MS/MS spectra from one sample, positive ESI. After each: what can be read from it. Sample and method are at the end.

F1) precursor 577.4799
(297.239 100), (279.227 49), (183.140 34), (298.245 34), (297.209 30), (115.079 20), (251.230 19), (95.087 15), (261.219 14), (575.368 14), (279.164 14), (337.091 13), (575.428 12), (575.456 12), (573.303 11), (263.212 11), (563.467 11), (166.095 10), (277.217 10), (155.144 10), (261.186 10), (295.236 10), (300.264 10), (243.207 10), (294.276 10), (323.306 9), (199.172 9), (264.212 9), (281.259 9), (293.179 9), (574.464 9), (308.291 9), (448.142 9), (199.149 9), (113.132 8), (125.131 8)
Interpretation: Tentative composition C36H65O5+. A better scan would help confirm this. Much of the strong signal is not assigned to this ion. RT 9.2 min.

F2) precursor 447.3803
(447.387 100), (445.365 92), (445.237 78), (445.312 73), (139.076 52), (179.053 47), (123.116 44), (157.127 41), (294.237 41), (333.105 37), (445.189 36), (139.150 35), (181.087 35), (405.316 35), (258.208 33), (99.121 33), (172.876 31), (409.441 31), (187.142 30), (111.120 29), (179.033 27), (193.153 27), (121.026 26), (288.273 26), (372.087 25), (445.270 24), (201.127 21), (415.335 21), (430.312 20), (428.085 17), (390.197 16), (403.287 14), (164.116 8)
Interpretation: Tentative composition C29H51O3+. A better scan would help confirm this. Much of the strong signal is not assigned to this ion. RT 8.9 min.

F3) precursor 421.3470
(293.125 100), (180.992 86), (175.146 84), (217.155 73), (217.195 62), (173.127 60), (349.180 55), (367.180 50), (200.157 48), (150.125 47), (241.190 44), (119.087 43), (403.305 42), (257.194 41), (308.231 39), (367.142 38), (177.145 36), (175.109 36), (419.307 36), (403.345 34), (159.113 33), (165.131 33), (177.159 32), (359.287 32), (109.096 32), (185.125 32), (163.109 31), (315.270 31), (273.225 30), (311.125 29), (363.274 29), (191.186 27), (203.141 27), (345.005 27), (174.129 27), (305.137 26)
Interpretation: Tentative composition C30H45O+. A better scan would help confirm this. Much of the strong signal is not assigned to this ion. RT 8.6 min.

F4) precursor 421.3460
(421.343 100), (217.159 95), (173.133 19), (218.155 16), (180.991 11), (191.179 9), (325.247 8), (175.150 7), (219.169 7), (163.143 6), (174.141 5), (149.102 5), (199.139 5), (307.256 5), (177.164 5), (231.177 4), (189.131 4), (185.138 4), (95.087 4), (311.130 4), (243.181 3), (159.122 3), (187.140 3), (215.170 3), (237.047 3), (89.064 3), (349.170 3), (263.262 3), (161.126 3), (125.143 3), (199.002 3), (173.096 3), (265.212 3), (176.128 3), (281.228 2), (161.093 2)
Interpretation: Tentative composition C30H45O+. Confidence 0.60. RT 8.7 min.
Fragment ions: 173.133: C13H17+; 175.150: C13H19+; 177.164: C13H21+; 191.179: C14H23+; 217.159: C15H21O+; 231.177: C16H23O+ loss of C14H22; 421.343: C30H45O+ precursor

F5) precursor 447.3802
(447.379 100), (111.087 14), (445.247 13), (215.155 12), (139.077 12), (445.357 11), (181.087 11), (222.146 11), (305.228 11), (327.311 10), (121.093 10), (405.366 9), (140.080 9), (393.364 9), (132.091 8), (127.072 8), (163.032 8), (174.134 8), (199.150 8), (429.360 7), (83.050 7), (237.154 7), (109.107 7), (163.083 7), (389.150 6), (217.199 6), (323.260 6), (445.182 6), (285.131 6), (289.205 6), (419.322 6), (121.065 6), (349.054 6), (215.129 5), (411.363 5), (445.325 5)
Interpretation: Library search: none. No confident formula. Precursor loses 2 H2O to 411.363. RT 8.9 min.

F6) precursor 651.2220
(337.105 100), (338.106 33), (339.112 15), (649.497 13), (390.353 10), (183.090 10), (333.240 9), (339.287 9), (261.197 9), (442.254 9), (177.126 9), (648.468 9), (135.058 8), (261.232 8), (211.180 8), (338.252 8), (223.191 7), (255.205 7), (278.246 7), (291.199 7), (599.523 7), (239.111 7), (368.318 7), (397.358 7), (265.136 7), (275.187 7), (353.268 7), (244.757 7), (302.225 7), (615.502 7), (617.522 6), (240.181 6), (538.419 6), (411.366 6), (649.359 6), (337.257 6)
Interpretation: The ion is C36H36NaO10+. A better scan would help confirm this. Confidence 0.92. RT 9.3 min.
Fragment ions: 239.111: C9H19O7+

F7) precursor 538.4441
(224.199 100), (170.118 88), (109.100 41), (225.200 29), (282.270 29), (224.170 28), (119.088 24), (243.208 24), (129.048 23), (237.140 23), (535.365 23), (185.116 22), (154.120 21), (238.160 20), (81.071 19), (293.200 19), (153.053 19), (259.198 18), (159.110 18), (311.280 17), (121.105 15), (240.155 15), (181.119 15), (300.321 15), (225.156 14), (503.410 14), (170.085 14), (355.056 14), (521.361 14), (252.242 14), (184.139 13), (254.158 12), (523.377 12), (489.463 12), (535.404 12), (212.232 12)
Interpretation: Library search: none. No confident formula. Precursor loses H2O + NH3 to 503.410. Low-mass fragments fit 81.071 C6H9+. RT 8.6 min.

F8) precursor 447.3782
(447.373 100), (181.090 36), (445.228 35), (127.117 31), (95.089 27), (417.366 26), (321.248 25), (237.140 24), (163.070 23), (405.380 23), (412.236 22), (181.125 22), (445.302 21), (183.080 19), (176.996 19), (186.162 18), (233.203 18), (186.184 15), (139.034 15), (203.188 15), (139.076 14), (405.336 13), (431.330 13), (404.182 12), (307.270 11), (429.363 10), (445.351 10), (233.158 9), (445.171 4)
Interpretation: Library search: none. No confident formula. Precursor loses CH2O to 417.366, C3H6 to 405.336. RT 9.0 min.

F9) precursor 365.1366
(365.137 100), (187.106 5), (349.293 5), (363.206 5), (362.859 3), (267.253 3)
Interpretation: The ion is C20H22NaO5+. Another ion of the same compound would help confirm this. RT 8.9 min.

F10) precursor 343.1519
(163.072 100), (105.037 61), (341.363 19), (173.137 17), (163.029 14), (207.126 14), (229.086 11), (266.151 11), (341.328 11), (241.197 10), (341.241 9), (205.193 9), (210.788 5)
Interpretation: Tentative composition C20H23O5+. Much of the strong signal is not assigned to this ion. RT 8.7 min.

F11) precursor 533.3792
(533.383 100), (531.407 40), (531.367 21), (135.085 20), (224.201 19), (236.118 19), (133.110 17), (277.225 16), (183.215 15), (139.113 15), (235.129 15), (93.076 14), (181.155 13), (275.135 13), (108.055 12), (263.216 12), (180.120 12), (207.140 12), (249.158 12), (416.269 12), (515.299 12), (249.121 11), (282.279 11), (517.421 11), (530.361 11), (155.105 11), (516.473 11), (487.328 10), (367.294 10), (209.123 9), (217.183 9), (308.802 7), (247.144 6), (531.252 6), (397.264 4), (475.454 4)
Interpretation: Tentative composition C30H54NaO6+. Another ion of the same compound would help confirm this. RT 8.6 min.

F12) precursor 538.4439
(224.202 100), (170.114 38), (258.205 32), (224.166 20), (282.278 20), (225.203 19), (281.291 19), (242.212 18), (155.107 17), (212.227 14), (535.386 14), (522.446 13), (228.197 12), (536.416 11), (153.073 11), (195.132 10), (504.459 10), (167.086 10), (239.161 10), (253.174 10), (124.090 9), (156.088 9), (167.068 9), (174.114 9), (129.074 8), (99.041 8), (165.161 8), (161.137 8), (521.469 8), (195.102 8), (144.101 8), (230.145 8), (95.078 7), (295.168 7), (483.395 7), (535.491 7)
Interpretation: Tentative composition C32H60NO5+. A better scan would help confirm this. Confidence 0.71. RT 8.6 min.
Fragment ions: 144.101: C7H14NO2+; 155.107: C9H15O2+; 167.086: C13H11+; 174.114: C8H16NO3+; 195.102: C11H15O3+; 224.166: C13H22NO2+; 224.202: C14H26NO+; 228.197: C13H26NO2+; 242.212: C14H28NO2+; 258.205: C14H28NO3+; 282.278: C18H36NO+

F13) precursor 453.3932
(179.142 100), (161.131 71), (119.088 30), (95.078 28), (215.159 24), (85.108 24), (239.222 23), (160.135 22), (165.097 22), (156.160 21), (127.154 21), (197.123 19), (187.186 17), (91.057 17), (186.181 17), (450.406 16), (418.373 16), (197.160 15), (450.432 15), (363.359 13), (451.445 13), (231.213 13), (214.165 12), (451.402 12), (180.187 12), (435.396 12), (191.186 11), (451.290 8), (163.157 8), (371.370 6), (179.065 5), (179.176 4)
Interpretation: Tentative composition C28H53O4+. Much of the strong signal is not assigned to this ion. RT 9.0 min.

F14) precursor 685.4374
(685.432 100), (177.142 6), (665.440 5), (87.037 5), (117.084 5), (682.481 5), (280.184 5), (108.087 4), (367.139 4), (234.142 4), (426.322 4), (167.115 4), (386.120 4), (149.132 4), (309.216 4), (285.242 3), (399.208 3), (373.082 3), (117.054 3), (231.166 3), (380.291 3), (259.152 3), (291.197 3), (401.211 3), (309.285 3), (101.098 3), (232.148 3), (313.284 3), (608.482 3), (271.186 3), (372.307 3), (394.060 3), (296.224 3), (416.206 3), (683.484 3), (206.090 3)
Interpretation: Tentative composition C42H63NaO4P+. Another ion of the same compound would help confirm this. RT 8.9 min.

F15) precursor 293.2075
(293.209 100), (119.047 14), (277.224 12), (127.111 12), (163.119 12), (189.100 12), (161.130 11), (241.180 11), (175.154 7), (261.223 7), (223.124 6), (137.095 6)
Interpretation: Tentative composition C18H29O3+. A better scan would help confirm this. RT 8.6 min.

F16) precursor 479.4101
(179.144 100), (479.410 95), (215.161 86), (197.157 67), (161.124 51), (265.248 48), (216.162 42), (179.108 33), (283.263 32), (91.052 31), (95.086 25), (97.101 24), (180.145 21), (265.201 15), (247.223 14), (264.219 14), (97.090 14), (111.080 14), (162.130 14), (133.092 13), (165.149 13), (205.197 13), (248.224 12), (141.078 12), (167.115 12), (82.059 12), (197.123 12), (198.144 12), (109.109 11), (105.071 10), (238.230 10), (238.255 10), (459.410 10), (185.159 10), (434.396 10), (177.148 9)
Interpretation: Tentative composition C30H55O4+. A better scan would help confirm this. Much of the strong signal is not assigned to this ion. RT 9.1 min.

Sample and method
Source: Homo sapiens
MS platform: maXis
Study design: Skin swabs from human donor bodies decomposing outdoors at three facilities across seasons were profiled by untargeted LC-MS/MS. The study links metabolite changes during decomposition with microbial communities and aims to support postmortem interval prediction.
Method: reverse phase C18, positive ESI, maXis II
Clinical group: deceased
Material: skin swab
Extract: 80% methanol
Treatment: decomposition of donor body outdoors
Title: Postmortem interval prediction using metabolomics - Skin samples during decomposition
